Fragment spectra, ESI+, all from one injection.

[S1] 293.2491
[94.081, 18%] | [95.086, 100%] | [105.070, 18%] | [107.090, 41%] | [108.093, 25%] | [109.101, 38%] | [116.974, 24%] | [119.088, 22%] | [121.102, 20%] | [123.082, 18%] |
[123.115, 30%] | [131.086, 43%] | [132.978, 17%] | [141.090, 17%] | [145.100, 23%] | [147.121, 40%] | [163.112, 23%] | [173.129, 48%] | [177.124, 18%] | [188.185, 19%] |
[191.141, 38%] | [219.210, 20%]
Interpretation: Ion formula probably C19H33O2+. Some main peaks are unassigned, so the spectrum may be mixed. It comes off at 10.9 min.

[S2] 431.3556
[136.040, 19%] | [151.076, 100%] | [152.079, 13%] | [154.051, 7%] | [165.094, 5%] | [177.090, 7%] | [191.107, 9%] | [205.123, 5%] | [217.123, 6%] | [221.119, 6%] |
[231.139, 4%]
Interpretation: Ion formula probably C28H47O3+. This scan alone may not settle the call. It comes off at 10.9 min.

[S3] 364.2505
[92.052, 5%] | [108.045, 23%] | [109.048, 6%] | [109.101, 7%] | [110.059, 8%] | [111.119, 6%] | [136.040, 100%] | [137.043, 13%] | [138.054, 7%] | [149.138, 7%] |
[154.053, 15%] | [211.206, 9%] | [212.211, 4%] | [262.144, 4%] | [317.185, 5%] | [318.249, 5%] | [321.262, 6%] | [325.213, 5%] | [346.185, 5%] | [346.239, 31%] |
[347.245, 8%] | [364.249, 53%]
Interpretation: Ion formula probably C21H34NO4+. This scan alone may not settle the call. It comes off at 11.2 min.
Peak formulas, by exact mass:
- 108.045 C6H6NO+
- 109.101 C8H13+
- 110.059 C6H8NO+
- 136.040 C7H6NO2+
- 138.054 C7H8NO2+
- 211.206 C14H27O+
- 262.144 C15H20NO3+
- 346.239 C21H32NO3+
- 364.249 C21H34NO4+ precursor

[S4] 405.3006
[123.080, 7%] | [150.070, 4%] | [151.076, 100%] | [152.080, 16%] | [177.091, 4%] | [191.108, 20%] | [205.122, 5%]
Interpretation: Ion formula probably C25H41O4+. This scan alone may not settle the call. It comes off at 11.2 min.
Structure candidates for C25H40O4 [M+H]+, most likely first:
- 11'-Carboxy-gamma-chromanol, Cc1c(O)cc2c(c1C)OC(C)(CCCC(C)CCCC(C)CCC(=O)O)CC2 15%
- not listed 85%
Peak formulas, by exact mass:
- 123.080 C8H11O+
- 151.076 C9H11O2+
- 177.091 C11H13O2+
- 205.122 C13H17O2+

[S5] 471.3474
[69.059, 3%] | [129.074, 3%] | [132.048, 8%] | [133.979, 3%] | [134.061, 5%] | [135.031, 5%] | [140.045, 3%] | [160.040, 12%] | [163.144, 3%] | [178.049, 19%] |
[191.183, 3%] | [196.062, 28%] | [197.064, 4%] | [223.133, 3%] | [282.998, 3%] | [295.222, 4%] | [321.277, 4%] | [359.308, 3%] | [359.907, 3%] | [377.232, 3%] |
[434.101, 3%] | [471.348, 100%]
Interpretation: Ion formula probably C30H47O4+. This scan alone may not settle the call. It comes off at 10.9 min.

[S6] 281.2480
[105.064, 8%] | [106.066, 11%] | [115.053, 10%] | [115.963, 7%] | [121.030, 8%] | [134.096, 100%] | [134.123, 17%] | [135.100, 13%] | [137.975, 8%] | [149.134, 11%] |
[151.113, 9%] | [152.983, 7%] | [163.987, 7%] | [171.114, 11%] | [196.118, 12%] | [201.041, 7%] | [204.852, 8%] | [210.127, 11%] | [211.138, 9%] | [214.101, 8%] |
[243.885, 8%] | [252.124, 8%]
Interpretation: Unknown. It comes off at 12.3 min.

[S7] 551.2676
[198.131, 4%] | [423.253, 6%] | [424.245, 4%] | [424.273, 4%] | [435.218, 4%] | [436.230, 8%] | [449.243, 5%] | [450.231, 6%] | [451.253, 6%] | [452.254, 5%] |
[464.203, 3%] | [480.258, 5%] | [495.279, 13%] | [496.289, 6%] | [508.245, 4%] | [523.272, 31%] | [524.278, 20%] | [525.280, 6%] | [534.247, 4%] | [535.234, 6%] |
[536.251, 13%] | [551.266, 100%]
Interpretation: Losses from the precursor: CO to 523.272. It comes off at 11.0 min.

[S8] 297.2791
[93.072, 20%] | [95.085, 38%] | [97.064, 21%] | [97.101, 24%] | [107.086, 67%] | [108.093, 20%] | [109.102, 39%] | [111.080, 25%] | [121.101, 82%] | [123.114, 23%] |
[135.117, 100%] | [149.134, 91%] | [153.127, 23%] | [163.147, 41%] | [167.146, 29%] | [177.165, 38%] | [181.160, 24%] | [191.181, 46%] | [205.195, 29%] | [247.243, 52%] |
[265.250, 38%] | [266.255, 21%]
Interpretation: A weak lead: FA 18:1 methyl ester, C19H36O2, [M+H]+. It comes off at 12.0 min.
Peak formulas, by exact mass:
- 95.085 C7H11+
- 97.064 C6H9O+
- 97.101 C7H13+
- 107.086 C8H11+
- 109.102 C8H13+
- 111.080 C7H11O+
- 121.101 C9H13+
- 135.117 C10H15+
- 153.127 C10H17O+
- 163.147 C12H19+
- 181.160 C12H21O+
- 247.243 C18H31+
- 265.250 C18H33O+

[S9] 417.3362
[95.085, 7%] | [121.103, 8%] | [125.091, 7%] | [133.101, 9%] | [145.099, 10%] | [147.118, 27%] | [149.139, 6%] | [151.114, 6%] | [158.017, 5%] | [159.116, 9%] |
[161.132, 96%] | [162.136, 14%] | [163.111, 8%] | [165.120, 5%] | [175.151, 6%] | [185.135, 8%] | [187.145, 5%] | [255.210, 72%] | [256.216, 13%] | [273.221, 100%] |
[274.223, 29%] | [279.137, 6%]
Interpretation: Ion formula C27H45O3+; adduct and structure open. This scan alone may not settle the call. It comes off at 12.2 min.
Structure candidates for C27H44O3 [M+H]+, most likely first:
- Tigogenin, CC1CCC2(OC1)OC1CC3C4CCC5CC(O)CCC5(C)C4CCC3(C)C1C2C 11%
- CC1CCC2(OC1)OC1CC3C4CCC5CCC(O)CC5(C)C4CCC3(C)C1C2C 8%
- CC1CCC2(OC1)OC1CC3C4CCC5CCCCC5(C)C4CC(O)C3(C)C1C2C 6%
- CC1COC(C2OC3CC4C5CCC6CC(O)CCC6(C)C5CCC4(C)C3C2C)C1 4%
- not listed 71%
Peak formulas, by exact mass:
- 95.085 C7H11+
- 133.101 C10H13+
- 159.116 C12H15+
- 161.132 C12H17+
- 163.111 C11H15O+
- 255.210 C19H27+
- 273.221 C19H29O+

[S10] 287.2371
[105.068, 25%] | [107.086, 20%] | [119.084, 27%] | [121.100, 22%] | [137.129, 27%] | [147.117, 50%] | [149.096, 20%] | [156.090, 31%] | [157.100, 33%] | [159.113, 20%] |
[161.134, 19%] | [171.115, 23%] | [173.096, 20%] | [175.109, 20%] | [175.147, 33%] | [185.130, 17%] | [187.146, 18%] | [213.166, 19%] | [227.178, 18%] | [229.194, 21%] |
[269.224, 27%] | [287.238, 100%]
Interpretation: Ion formula C20H31O+; adduct and structure open. It comes off at 11.5 min.

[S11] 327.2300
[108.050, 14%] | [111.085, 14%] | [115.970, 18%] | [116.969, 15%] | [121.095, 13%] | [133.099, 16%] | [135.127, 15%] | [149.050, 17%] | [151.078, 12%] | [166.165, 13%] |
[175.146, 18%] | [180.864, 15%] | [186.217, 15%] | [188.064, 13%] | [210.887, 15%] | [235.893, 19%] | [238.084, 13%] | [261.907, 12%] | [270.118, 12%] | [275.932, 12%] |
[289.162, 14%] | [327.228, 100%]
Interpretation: Ion formula probably C20H32NaO2+. This scan alone may not settle the call. Some main peaks are unassigned, so the spectrum may be mixed. It comes off at 12.5 min.

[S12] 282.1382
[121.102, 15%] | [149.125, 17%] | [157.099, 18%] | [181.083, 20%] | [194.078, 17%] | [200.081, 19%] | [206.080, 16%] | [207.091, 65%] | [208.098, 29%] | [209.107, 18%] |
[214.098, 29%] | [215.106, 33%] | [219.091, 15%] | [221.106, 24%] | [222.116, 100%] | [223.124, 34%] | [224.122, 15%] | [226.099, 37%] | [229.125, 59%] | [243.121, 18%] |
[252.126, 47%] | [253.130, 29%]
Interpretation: Losses from the precursor: CH2O to 252.126, C2H4O2 to 222.116. Fragments with one fitting formula: 121.102 C9H13+. It comes off at 11.6 min.

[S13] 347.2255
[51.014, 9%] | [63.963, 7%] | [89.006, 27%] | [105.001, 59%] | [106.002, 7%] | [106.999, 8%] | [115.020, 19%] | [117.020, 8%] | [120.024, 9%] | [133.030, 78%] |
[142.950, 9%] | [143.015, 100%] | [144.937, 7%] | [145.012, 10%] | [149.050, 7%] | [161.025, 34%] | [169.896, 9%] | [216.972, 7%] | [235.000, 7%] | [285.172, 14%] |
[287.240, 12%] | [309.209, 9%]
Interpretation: Ion formula probably C18H35O4S+. It comes off at 11.5 min.
Structure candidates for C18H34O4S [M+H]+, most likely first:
- CCC(CC)COC(=O)CCSCCC(=O)OCC(CC)CC 8%
- hexyl 3-(3-hexoxy-3-oxopropyl)sulfanylpropanoate, CCCCCCOC(=O)CCSCCC(=O)OCCCCCC 4%
- 3-(3-dodecoxy-3-oxopropyl)sulfanylpropanoic acid, CCCCCCCCCCCCOC(=O)CCSCCC(=O)O 3%
- 3-[3-(10-methylundecoxy)-3-oxopropyl]sulfanylpropanoic acid, CC(C)CCCCCCCCCOC(=O)CCSCCC(=O)O 3%
- not listed 82%
Peak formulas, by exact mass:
- 89.006 C3H5OS+
- 105.001 C3H5O2S+
- 115.020 C5H7OS+
- 143.015 C6H7O2S+
- 161.025 C6H9O3S+
- 309.209 C15H33O4S+

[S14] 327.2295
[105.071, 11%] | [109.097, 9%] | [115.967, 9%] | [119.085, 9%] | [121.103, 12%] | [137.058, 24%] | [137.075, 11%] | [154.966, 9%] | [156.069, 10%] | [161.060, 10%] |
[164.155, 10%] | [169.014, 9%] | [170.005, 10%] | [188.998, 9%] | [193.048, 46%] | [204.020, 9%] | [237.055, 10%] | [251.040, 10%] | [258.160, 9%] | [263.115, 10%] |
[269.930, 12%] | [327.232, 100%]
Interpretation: Ion formula probably C20H32NaO2+. This scan alone may not settle the call. It comes off at 11.0 min.

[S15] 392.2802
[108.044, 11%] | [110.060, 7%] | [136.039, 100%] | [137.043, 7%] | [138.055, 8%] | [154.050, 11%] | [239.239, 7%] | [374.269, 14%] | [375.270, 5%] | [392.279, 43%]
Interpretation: Likely 5-(hexadecanoylamino)-2-hydroxybenzoic acid, CCCCCCCCCCCCCCCC(=O)Nc1ccc(O)c(C(=O)O)c1 or a close isomer (C23H37NO4, [M+H]+). Likely class: Benzene and substituted derivatives. It comes off at 12.3 min.
Structure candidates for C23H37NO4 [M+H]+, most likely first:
- 5-(hexadecanoylamino)-2-hydroxybenzoic acid, CCCCCCCCCCCCCCCC(=O)Nc1ccc(O)c(C(=O)O)c1 74%
- not listed 26%
Peak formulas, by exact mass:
- 108.044 C6H6NO+
- 110.060 C6H8NO+
- 136.039 C7H6NO2+
- 138.055 C7H8NO2+
- 154.050 C7H8NO3+
- 374.269 C23H36NO3+
- 392.279 C23H38NO4+ precursor

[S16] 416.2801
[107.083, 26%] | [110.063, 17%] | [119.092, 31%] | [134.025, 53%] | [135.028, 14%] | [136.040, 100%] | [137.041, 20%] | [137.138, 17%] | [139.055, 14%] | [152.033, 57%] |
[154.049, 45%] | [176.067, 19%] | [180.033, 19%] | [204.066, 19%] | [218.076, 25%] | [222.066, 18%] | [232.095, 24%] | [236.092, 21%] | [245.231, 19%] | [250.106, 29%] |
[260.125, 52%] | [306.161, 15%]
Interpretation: Ion formula C25H38NO4+; adduct and structure open. This scan alone may not settle the call. Some main peaks are unassigned, so the spectrum may be mixed. It comes off at 11.8 min.

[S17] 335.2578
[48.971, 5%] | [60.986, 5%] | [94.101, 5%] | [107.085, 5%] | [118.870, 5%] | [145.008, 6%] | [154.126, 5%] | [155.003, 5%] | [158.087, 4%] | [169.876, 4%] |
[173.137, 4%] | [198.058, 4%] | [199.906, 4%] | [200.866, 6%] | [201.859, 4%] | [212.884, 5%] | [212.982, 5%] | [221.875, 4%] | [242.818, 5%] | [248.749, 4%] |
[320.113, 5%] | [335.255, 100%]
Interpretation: Ion formula C19H36NaO3+; adduct and structure open. Another ion of the same compound would help confirm this. It comes off at 12.3 min.

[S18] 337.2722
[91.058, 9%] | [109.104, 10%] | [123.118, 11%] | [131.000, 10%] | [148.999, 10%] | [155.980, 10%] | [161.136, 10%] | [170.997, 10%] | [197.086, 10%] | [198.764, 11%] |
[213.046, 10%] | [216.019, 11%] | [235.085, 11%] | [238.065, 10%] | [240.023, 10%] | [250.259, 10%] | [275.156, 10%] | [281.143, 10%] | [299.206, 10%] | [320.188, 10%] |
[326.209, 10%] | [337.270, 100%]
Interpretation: Ion formula C19H38NaO3+; adduct and structure open. Another ion of the same compound would help confirm this. Some main peaks are unassigned, so the spectrum may be mixed. It comes off at 12.0 min.

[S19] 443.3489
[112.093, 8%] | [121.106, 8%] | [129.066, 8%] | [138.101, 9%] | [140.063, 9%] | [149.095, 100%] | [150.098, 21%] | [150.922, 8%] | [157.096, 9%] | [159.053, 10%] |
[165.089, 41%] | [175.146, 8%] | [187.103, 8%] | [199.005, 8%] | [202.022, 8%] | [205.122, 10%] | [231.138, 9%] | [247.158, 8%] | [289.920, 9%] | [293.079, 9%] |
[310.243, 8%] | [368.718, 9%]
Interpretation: Ion formula probably C29H47O3+. This scan alone may not settle the call. It comes off at 12.2 min.
Structure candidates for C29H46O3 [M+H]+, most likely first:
- 7-Oxocholesteryl acetate, CC(=O)OC1CCC2(C)C(=CC(=O)C3C2CCC2(C)C(C(C)CCCC(C)C)CCC32)C1 33%
- CCCCCCCCC1CCC2C3C(=O)C=C4CC(OC(C)=O)CCC4(C)C3CCC12C 3%
- not listed 64%
Peak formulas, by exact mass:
- 149.095 C10H13O+
- 175.146 C13H19+
- 205.122 C13H17O2+
- 231.138 C15H19O2+

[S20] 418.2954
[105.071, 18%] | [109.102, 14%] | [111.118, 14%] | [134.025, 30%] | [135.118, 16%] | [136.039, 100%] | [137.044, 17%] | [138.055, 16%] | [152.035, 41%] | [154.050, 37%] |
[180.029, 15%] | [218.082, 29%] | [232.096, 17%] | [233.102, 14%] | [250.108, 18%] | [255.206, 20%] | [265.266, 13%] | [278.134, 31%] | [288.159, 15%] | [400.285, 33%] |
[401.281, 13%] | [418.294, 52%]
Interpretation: Ion formula probably C25H40NO4+. It comes off at 12.5 min.
Peak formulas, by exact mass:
- 136.039 C7H6NO2+
- 138.055 C7H8NO2+
- 152.035 C7H6NO3+
- 154.050 C7H8NO3+
- 180.029 C8H6NO4+
- 218.082 C12H12NO3+
- 232.096 C13H14NO3+
- 250.108 C13H16NO4+
- 288.159 C17H22NO3+
- 400.285 C25H38NO3+
- 418.294 C25H40NO4+ precursor

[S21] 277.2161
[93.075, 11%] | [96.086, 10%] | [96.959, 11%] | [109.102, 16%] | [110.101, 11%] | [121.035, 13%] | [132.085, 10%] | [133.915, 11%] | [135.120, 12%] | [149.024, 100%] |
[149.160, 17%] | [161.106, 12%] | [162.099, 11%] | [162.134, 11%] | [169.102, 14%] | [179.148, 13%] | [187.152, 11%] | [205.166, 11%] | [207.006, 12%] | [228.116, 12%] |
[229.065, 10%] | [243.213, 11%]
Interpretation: Ion formula probably C18H29O2+. Some main peaks are unassigned, so the spectrum may be mixed. It comes off at 11.2 min.

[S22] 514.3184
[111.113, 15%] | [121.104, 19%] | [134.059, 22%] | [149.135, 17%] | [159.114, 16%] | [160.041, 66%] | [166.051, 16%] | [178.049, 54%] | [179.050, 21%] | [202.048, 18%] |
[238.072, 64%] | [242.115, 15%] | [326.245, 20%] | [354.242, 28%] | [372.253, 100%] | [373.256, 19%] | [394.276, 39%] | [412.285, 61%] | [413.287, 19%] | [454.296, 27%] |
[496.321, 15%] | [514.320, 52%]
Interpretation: Losses from the precursor: C2H4O2 to 454.296. It comes off at 11.6 min.

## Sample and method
Listed for the study as a whole: Homo sapiens, Rattus norvegicus
Acquired on: maXis
Preparation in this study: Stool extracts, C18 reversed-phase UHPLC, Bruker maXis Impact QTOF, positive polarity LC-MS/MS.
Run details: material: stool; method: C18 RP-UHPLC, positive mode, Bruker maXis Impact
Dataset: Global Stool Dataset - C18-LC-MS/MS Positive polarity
